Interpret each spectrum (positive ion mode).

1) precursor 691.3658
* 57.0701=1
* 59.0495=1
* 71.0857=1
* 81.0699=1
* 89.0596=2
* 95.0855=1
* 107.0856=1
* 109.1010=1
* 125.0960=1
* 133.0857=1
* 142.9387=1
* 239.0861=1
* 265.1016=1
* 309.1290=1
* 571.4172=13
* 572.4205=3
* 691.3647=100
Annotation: By mass alone: 133.0857 C6H13O3+, 109.1010 C8H13+, 89.0596 C4H9O2+. Possible markers: 89.0596 (polyethylene glycol unit). tR 466 s.

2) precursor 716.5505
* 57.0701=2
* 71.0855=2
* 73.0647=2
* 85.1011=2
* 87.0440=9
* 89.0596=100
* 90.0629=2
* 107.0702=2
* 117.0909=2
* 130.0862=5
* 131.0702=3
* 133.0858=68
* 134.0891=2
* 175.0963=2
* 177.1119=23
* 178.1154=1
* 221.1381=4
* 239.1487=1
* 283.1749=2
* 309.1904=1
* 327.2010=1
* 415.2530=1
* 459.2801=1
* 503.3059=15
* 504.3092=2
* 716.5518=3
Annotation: Ion C36H78NO12+, likely [M+NH4]+ of C36H74O12; structure open. tR 469 s.
Candidates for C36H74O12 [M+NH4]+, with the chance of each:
- CCCCCCCCCCCCCCOCCOCCOCCOCCOCCOCCOCCOCCOCCOCCOCCO, p=46%
- none of these, p=54%
Fragment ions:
- 87.0440 = C4H7O2+
- 89.0596 = C4H9O2+
- 133.0858 = C6H13O3+
- 177.1119 = C8H17O4+
- 221.1381 = C10H21O5+
- 503.3059 = C22H47O12+
- 716.5518 = C36H78NO12+ (precursor)

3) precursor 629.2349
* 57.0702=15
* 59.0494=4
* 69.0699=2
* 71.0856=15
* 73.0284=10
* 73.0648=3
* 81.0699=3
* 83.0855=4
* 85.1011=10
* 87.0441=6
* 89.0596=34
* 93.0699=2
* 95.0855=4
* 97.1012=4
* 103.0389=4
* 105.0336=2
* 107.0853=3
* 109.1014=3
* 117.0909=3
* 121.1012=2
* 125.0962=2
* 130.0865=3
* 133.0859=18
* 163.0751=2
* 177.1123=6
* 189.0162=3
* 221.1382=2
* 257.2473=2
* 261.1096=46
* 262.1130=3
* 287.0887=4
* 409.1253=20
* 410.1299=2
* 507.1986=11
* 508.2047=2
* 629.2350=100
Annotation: Ion C34H38NaO10+, likely [M+Na]+ of C34H38O10; structure open. This scan alone may not settle the call. tR 464 s.
Fragment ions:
- 57.0702 = C4H9+
- 59.0494 = C3H7O+
- 69.0699 = C5H9+
- 71.0856 = C5H11+
- 73.0284 = C3H5O2+
- 73.0648 = C4H9O+
- 81.0699 = C6H9+
- 83.0855 = C6H11+
- 85.1011 = C6H13+
- 87.0441 = C4H7O2+
- 93.0699 = C7H9+
- 95.0855 = C7H11+
- 97.1012 = C7H13+
- 103.0389 = C4H7O3+
- 105.0336 = C7H5O+
- 107.0853 = C8H11+
- 109.1014 = C8H13+
- 117.0909 = C6H13O2+
- 121.1012 = C9H13+
- 125.0962 = C8H13O+
- 163.0751 = C10H11O2+
- 189.0162 = C8H6NaO4+
- 261.1096 = C13H18NaO4+
- 287.0887 = C14H16NaO5+
- 409.1253 = C21H22NaO7+
- 507.1986 = C27H32NaO8+
- 629.2350 = C34H38NaO10+ (precursor)

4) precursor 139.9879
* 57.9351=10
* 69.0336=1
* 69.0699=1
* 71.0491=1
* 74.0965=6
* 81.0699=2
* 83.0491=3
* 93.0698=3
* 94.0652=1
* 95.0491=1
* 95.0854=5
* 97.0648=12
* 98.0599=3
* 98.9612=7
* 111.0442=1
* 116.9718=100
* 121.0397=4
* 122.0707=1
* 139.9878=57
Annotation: Reads as inorganic or metal-containing ion. tR 465 s.

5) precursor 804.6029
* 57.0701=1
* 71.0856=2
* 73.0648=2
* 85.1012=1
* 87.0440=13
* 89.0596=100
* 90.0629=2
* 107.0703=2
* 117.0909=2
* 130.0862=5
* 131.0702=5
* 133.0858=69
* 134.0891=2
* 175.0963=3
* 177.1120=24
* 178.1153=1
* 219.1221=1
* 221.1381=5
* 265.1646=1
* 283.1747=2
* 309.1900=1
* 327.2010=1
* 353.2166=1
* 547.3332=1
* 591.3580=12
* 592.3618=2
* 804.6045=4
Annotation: Tentative composition C40H86NO14+. Likely class: Organooxygen compounds. tR 467 s.
Candidates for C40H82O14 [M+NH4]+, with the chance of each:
- CCCCCCCCCCCCCCOCCOCCOCCOCCOCCOCCOCCOCCOCCOCCOCCOCCOCCO, p=42%
- none of these, p=58%
Fragment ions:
- 87.0440 = C4H7O2+
- 89.0596 = C4H9O2+
- 131.0702 = C6H11O3+
- 133.0858 = C6H13O3+
- 177.1120 = C8H17O4+
- 221.1381 = C10H21O5+
- 591.3580 = C26H55O14+
- 804.6045 = C40H86NO14+ (precursor)

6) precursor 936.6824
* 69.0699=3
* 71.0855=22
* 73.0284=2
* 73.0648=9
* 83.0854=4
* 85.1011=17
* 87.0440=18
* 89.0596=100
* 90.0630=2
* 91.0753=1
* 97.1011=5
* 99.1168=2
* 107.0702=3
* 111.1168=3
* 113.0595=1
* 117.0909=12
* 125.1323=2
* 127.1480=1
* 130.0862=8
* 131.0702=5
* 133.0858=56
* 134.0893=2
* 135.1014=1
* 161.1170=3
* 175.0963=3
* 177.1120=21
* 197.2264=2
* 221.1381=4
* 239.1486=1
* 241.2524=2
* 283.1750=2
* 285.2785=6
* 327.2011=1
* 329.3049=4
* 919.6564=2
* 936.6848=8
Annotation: [M+NH4]+ of C46H94O17; a weak lead is CCCCCCCCCCCCCCOCCOCCOCCOCCOCCOCCOCCOCCOCCOCCOCCOCCOCCOCCOCCOCCO or something close to it. tR 470 s.
Candidates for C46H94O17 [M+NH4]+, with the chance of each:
- CCCCCCCCCCCCCCOCCOCCOCCOCCOCCOCCOCCOCCOCCOCCOCCOCCOCCOCCOCCOCCO, p=41%
- none of these, p=59%
Fragment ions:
- 71.0855 = C5H11+
- 73.0648 = C4H9O+
- 85.1011 = C6H13+
- 87.0440 = C4H7O2+
- 89.0596 = C4H9O2+
- 97.1011 = C7H13+
- 117.0909 = C6H13O2+
- 131.0702 = C6H11O3+
- 133.0858 = C6H13O3+
- 177.1120 = C8H17O4+
- 221.1381 = C10H21O5+
- 285.2785 = C18H37O2+
- 936.6848 = C46H98NO17+ (precursor)

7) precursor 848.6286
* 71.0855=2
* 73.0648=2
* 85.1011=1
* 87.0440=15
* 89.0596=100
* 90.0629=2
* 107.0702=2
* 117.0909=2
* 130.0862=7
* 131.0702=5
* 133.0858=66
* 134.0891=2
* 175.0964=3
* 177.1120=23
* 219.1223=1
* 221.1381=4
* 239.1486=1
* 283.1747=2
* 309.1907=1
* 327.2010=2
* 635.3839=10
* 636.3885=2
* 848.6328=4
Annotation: Tentative composition C42H90NO15+. tR 466 s.
Candidates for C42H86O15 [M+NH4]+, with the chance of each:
- CCCCCCCCCCCCCCOCCOCCOCCOCCOCCOCCOCCOCCOCCOCCOCCOCCOCCOCCO, p=46%
- none of these, p=54%
Fragment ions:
- 87.0440 = C4H7O2+
- 89.0596 = C4H9O2+
- 131.0702 = C6H11O3+
- 133.0858 = C6H13O3+
- 177.1120 = C8H17O4+
- 221.1381 = C10H21O5+
- 635.3839 = C28H59O15+
- 848.6328 = C42H90NO15+ (precursor)

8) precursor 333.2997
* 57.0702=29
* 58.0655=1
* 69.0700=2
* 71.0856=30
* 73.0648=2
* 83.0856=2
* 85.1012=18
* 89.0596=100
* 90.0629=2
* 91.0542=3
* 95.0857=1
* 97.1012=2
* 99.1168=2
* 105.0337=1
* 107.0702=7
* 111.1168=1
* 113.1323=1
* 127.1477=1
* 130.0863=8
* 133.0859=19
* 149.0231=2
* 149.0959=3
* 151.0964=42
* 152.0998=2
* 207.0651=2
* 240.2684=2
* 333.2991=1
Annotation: [M+H]+ of C19H40O4; a weak lead is 2-[2-(2-tridecoxyethoxy)ethoxy]ethanol, CCCCCCCCCCCCCOCCOCCOCCO or something close to it. tR 463 s.
Candidates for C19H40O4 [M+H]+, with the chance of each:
- 2-[2-(2-tridecoxyethoxy)ethoxy]ethanol, CCCCCCCCCCCCCOCCOCCOCCO, p=64%
- 2-[2-[2-(11-methyldodecoxy)ethoxy]ethoxy]ethanol, CC(C)CCCCCCCCCCOCCOCCOCCO, p=4%
- none of these, p=32%
Fragment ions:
- 57.0702 = C4H9+
- 71.0856 = C5H11+
- 85.1012 = C6H13+
- 107.0702 = C4H11O3+
- 151.0964 = C6H15O4+
- 333.2991 = C19H41O4+ (precursor)

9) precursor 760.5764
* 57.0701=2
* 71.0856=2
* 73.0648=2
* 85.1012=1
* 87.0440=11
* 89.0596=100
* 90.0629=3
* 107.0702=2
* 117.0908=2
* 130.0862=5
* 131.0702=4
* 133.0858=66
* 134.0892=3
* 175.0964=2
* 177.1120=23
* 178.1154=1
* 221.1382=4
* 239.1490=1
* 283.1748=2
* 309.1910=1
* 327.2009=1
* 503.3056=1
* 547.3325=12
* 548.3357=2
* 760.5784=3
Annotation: Ion C38H82NO13+, likely [M+NH4]+ of C38H78O13; structure open. tR 468 s.
Candidates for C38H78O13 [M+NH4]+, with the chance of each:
- CCCCCCCCCCCCCCOCCOCCOCCOCCOCCOCCOCCOCCOCCOCCOCCOCCO, p=36%
- CCCCCCCCCCCCC(C)OCCOCCOCCOCCOCCOCCOCCOCCOCCOCCOCCOCCO (in silico), p=3%
- none of these, p=61%
Fragment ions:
- 87.0440 = C4H7O2+
- 89.0596 = C4H9O2+
- 131.0702 = C6H11O3+
- 133.0858 = C6H13O3+
- 177.1120 = C8H17O4+
- 221.1382 = C10H21O5+
- 547.3325 = C24H51O13+
- 760.5784 = C38H82NO13+ (precursor)

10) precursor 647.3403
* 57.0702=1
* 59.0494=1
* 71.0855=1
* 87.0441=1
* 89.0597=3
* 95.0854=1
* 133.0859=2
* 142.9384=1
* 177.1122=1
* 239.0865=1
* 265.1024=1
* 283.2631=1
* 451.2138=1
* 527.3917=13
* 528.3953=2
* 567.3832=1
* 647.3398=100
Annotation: Precursor loses SO3 to 567.3832. By mass alone: 133.0859 C6H13O3+, 89.0597 C4H9O2+, 87.0441 C4H7O2+, 71.0855 C5H11+, 59.0494 C3H7O+, 57.0702 C4H9+. Possible markers: 89.0597 (polyethylene glycol unit). tR 466 s.

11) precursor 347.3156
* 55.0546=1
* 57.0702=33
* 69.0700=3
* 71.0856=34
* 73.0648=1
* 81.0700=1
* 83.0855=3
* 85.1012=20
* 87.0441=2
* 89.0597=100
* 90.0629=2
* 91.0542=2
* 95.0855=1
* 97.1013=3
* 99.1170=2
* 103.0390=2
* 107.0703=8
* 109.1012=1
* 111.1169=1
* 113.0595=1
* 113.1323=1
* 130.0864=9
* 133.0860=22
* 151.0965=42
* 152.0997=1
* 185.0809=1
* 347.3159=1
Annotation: Likely 2-[2-(2-tetradecoxyethoxy)ethoxy]ethanol, CCCCCCCCCCCCCCOCCOCCOCCO or a close isomer (C20H42O4, [M+H]+). tR 458 s.
Candidates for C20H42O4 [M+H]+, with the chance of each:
- 2-[2-(2-tetradecoxyethoxy)ethoxy]ethanol, CCCCCCCCCCCCCCOCCOCCOCCO, p=71%
- none of these, p=29%
Fragment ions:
- 57.0702 = C4H9+
- 71.0856 = C5H11+
- 85.1012 = C6H13+
- 107.0703 = C4H11O3+
- 151.0965 = C6H15O4+
- 347.3159 = C20H43O4+ (precursor)

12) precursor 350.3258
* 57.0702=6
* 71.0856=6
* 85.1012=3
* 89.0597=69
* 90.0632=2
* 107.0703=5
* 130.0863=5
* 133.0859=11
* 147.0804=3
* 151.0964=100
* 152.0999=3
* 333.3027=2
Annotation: [M+NH4]+ of C19H40O4; a weak lead is 2-[2-(2-tridecoxyethoxy)ethoxy]ethanol, CCCCCCCCCCCCCOCCOCCOCCO or something close to it. tR 456 s.
Candidates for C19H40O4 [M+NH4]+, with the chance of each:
- 2-[2-(2-tridecoxyethoxy)ethoxy]ethanol, CCCCCCCCCCCCCOCCOCCOCCO, p=58%
- 2-[2-[2-(11-methyldodecoxy)ethoxy]ethoxy]ethanol, CC(C)CCCCCCCCCCOCCOCCOCCO, p=7%
- none of these, p=35%
Fragment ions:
- 57.0702 = C4H9+
- 71.0856 = C5H11+
- 107.0703 = C4H11O3+
- 151.0964 = C6H15O4+

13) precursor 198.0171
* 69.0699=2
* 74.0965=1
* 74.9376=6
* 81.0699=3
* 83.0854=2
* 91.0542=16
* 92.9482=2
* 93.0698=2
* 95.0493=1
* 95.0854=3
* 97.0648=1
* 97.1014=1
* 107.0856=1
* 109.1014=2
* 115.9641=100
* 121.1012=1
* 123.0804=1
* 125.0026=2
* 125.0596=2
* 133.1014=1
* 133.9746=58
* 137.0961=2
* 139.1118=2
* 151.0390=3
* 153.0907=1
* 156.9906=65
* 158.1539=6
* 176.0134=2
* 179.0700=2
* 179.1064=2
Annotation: Not annotated. tR 457 s.

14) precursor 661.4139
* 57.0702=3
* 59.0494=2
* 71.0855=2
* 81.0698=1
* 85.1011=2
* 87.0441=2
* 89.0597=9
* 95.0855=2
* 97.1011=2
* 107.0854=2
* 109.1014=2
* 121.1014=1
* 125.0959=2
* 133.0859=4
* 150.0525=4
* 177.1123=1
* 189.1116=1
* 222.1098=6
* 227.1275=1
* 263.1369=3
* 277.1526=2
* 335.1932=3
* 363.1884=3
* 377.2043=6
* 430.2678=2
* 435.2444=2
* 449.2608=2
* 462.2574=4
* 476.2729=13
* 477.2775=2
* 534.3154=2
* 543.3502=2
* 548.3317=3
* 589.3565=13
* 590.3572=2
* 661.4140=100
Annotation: Ion C33H58N4NaO8+, likely [M+Na]+ of C33H58N4O8; structure open. This scan alone may not settle the call. tR 462 s.
Candidates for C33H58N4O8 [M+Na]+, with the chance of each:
- Sporidesmolide-I, CC(C)CC1N=C(O)C(C(C)C)N=C(O)C(C(C)C)OC(=O)C(CC(C)C)N(C)C(=O)C(C(C)C)N=C(O)C(C(C)C)OC1=O, p=13%
- CC(C)CC1NC(=O)C(C(C)C)NC(=O)CC(C)COC(=O)C(CC(C)C)N(C)C(=O)C(C(C)C)NC(=O)C(C(C)C)OC1=O, p=11%
- none of these, p=76%
Fragment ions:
- 57.0702 = C4H9+
- 59.0494 = C3H7O+
- 71.0855 = C5H11+
- 81.0698 = C6H9+
- 85.1011 = C6H13+
- 87.0441 = C4H7O2+
- 95.0855 = C7H11+
- 97.1011 = C7H13+
- 107.0854 = C8H11+
- 109.1014 = C8H13+
- 121.1014 = C9H13+
- 125.0959 = C8H13O+
- 150.0525 = C6H9NNaO2+
- 222.1098 = C10H17NNaO3+
- 263.1369 = C12H20N2NaO3+
- 277.1526 = C13H22N2NaO3+
- 377.2043 = C18H30N2NaO5+
- 430.2678 = C22H37N3NaO4+
- 435.2444 = C18H35N4O8+
- 462.2574 = C22H37N3NaO6+
- 476.2729 = C23H39N3NaO6+
- 543.3502 = C28H48N4NaO5+
- 589.3565 = C29H50N4NaO7+ loss of C4H8O
- 661.4140 = C33H58N4NaO8+ (precursor)

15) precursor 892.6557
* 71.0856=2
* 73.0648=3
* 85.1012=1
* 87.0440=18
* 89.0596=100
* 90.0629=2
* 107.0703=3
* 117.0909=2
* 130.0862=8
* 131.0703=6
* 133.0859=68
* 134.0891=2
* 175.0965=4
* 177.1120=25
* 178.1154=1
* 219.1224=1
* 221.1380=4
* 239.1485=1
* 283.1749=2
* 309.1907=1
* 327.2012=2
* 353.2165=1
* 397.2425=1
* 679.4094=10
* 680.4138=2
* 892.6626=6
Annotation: [M+NH4]+ of C44H90O16; a weak lead is CCCCCCCCCCCCCCOCCOCCOCCOCCOCCOCCOCCOCCOCCOCCOCCOCCOCCOCCOCCO or something close to it. tR 465 s.
Candidates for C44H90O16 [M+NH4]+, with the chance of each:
- CCCCCCCCCCCCCCOCCOCCOCCOCCOCCOCCOCCOCCOCCOCCOCCOCCOCCOCCOCCO, p=33%
- none of these, p=67%
Fragment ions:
- 87.0440 = C4H7O2+
- 89.0596 = C4H9O2+
- 131.0703 = C6H11O3+
- 133.0859 = C6H13O3+
- 175.0965 = C8H15O4+
- 177.1120 = C8H17O4+
- 221.1380 = C10H21O5+
- 679.4094 = C30H63O16+
- 892.6626 = C44H94NO16+ (precursor)

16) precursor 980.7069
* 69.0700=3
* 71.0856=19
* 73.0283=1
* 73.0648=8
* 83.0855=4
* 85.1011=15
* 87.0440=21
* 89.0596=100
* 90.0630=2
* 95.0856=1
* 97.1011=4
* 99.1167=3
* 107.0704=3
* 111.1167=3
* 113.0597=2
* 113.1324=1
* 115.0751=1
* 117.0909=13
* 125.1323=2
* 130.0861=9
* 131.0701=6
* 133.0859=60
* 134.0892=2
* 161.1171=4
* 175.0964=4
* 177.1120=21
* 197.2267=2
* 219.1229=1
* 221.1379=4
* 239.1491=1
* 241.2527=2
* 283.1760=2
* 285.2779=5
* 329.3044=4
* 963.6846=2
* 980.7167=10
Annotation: [M+NH4]+ of C48H98O18; a weak lead is CCCCCCCCCCCCCCOCCOCCOCCOCCOCCOCCOCCOCCOCCOCCOCCOCCOCCOCCOCCOCCOCCO or something close to it. tR 470 s.
Candidates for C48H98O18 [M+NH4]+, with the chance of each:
- CCCCCCCCCCCCCCOCCOCCOCCOCCOCCOCCOCCOCCOCCOCCOCCOCCOCCOCCOCCOCCOCCO, p=30%
- none of these, p=70%
Fragment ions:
- 71.0856 = C5H11+
- 73.0648 = C4H9O+
- 83.0855 = C6H11+
- 85.1011 = C6H13+
- 87.0440 = C4H7O2+
- 89.0596 = C4H9O2+
- 117.0909 = C6H13O2+
- 131.0701 = C6H11O3+
- 133.0859 = C6H13O3+
- 161.1171 = C8H17O3+
- 177.1120 = C8H17O4+
- 221.1379 = C10H21O5+
- 285.2779 = C18H37O2+
- 329.3044 = C20H41O3+
- 980.7167 = C48H102NO18+ (precursor)

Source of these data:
Source given for the study: built environment
Mass spectrometer: Q Exactive
Study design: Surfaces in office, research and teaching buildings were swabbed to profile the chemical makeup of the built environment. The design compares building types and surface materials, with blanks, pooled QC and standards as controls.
This injection: setting: research building; method: C18 positive ESI Q Exactive Plus; material: linoleum surface swab; extract: 50% ethanol; surface location: floor_Lab
Dataset: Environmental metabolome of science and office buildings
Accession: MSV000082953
